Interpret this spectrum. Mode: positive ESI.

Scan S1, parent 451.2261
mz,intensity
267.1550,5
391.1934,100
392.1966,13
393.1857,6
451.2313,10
Ion formula probably C26H32ClN4O+. Eluted at 126 s.
Fragment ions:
391.1934 = C25H28ClN2+ (loss of CH4N2O)
